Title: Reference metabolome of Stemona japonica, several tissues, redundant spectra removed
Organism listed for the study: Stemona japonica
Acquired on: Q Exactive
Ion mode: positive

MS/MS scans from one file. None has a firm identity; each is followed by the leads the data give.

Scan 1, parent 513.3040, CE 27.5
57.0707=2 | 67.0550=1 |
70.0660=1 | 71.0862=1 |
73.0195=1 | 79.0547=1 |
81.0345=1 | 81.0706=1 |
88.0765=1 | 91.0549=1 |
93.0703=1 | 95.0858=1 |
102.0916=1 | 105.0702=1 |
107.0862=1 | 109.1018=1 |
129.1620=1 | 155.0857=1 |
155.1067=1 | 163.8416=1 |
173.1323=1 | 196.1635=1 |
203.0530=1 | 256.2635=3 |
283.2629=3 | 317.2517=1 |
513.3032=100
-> Low-mass fragments fit 173.1323 C13H17+, 155.1067 C9H15O2+, 155.0857 C12H11+, 109.1018 C8H13+, 107.0862 C8H11+, 105.0702 C8H9+, 102.0916 C5H12NO+, 95.0858 C7H11+, 93.0703 C7H9+, 91.0549 C7H7+, 79.0547 C6H7+, 71.0862 C5H11+. Possible markers: 91.0549 (benzyl or tropylium).

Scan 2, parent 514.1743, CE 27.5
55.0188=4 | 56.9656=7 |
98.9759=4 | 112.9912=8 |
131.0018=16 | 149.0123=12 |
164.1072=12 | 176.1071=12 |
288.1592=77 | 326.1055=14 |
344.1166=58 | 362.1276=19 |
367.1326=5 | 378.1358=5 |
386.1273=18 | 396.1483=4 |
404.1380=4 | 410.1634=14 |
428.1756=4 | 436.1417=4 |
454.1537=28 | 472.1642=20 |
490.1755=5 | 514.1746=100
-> Precursor loses C2H2O to 472.1642, C2H4O2 to 454.1537. Low-mass fragments fit 164.1072 C10H14NO+.

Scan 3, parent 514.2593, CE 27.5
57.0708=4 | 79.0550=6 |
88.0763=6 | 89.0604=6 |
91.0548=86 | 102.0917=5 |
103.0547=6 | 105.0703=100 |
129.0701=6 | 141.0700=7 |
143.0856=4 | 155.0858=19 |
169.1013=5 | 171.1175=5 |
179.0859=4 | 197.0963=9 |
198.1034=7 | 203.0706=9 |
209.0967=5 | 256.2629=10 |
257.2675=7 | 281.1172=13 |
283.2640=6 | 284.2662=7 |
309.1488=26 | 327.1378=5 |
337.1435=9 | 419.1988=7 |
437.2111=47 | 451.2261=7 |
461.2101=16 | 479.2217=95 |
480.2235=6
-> Precursor loses H2O + NH3 to 479.2217. Tentative formulas, best first: C32H36NO5+, score 0.70. Under C32H36NO5+: peaks explained: 479.2217 C32H31O4+, 461.2101 C32H29O3+, 451.2261 C31H31O3+, 437.2111 C30H29O3+, 337.1435 C21H21O4+, 327.1378 C23H19O2+, 309.1488 C20H21O3+, 281.1172 C18H17O3+, 209.0967 C15H13O+, 203.0706 C12H11O3+, 197.0963 C14H13O+, 179.0859 C14H11+, 171.1175 C13H15+, 169.1013 C13H13+, 155.0858 C12H11+, 143.0856 C11H11+, 141.0700 C11H9+, 129.0701 C10H9+, 105.0703 C8H9+, 103.0547 C8H7+, 102.0917 C5H12NO+, 91.0548 C7H7+, 88.0763 C4H10NO+, 79.0550 C6H7+, 57.0708 C4H9+.
